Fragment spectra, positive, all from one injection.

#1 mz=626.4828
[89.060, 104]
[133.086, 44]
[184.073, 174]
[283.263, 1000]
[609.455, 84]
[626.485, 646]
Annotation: [M+NH4]+ of C32H64O10; probably CCCCCCCCCCCCCCCC(=O)OCCOCCOCCOCCOCCOCCOCCOCCO or a near isomer. Observed at 12.5 min.
Peak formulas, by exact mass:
89.060: C4H9O2+
133.086: C6H13O3+
283.263: C18H35O2+
626.485: precursor
Chance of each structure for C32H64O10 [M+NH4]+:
76% CCCCCCCCCCCCCCCC(=O)OCCOCCOCCOCCOCCOCCOCCOCCO
24% something else

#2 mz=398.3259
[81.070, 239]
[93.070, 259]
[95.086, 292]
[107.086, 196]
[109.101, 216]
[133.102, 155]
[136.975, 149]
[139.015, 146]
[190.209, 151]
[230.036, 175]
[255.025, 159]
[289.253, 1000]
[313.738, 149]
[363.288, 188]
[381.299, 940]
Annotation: Ion formula probably C23H44NO4+. Observed at 12.5 min.
Peak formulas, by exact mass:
81.070: C6H9+
93.070: C7H9+
95.086: C7H11+
107.086: C8H11+
109.101: C8H13+
133.102: C10H13+
289.253: C20H33O+ (C3H11NO3 lost)

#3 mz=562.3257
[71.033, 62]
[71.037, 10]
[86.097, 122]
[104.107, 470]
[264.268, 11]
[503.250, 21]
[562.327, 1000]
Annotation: A weak lead: LPC 18:0, C26H54NO7P, [M+K]+. Observed at 12.5 min.
Peak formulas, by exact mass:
86.097: C5H12N+
104.107: C5H14NO+
562.327: precursor

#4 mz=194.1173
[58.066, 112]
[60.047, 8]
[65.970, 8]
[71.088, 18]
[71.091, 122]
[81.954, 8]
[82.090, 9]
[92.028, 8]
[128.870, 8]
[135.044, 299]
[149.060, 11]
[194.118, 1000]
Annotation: Likely formula C11H15NO2 ([M+H]+, ion C11H16NO2+). Observed at 12.5 min.
Peak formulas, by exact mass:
58.066: C3H8N+ (C8H8O2 lost)
135.044: C8H7O2+ (C3H9N lost)
194.118: precursor
Chance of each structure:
21% 3,4-Methylenedioxy-N-methylamphetamine (MDMA), CNC(C)Cc1ccc2c(c1)OCO2 as [M+H]+
6% trimethyl-(2-oxo-2-phenoxyethyl)azanium, C[N+](C)(C)CC(=O)Oc1ccccc1 as [M]+
4% (4-carboxyphenyl)methyl-trimethylazanium, C[N+](C)(C)Cc1ccc(C(=O)O)cc1 as [M]+
4% 1,3-Benzodioxolylbutanamine, CCC(N)Cc1ccc2c(c1)OCO2 as [M+H]+
65% something else

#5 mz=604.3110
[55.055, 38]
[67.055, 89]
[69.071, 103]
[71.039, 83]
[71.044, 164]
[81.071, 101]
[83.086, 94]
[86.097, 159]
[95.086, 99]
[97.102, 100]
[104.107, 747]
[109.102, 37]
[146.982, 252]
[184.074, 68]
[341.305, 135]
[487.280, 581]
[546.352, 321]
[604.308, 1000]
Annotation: Small ions: 104.107 C5H14NO+, 97.102 C7H13+, 95.086 C7H11+, 86.097 C5H12N+, 83.086 C6H11+, 81.071 C6H9+, 69.071 C5H9+, 67.055 C5H7+, 55.055 C4H7+. Possible markers: 104.107 (choline). Observed at 12.5 min.

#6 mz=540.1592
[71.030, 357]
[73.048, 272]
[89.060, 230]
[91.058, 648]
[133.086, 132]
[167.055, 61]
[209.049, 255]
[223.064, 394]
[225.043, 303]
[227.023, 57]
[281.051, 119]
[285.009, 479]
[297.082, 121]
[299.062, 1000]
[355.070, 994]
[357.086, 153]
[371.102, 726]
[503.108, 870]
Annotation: Small ions: 133.086 C6H13O3+, 89.060 C4H9O2+. Possible markers: 89.060 (polyethylene glycol unit). Observed at 12.5 min.

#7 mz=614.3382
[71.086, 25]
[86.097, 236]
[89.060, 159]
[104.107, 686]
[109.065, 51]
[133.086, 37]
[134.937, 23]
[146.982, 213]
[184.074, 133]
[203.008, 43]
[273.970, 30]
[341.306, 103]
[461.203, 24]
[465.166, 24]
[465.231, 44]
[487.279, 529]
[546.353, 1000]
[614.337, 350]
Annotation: Small ions: 109.065 C7H9O+, 104.107 C5H14NO+, 89.060 C4H9O2+, 86.097 C5H12N+. Possible markers: 104.107 (choline), 89.060 (polyethylene glycol unit). Observed at 12.5 min.

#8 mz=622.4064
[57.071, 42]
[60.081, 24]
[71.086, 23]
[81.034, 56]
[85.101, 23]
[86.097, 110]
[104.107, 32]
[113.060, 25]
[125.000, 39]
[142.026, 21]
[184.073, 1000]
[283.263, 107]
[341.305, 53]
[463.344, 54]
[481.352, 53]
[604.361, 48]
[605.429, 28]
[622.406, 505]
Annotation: Small ions: 86.097 C5H12N+, 81.034 C5H5O+. Candidate ion formulas, none certain: C33H56N3O8+ (score 0.26, explains 88%). Observed at 12.5 min.

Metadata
Organism: Mus musculus
MS platform: Q Exactive
Study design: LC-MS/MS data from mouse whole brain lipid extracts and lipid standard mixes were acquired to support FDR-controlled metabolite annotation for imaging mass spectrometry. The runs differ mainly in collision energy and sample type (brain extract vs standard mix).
Method: reverse phase LC, Q Exactive, positive mode
Extract: chloroform lipid extract, 3x diluted
Genotype: wild type
Material: whole brain
Data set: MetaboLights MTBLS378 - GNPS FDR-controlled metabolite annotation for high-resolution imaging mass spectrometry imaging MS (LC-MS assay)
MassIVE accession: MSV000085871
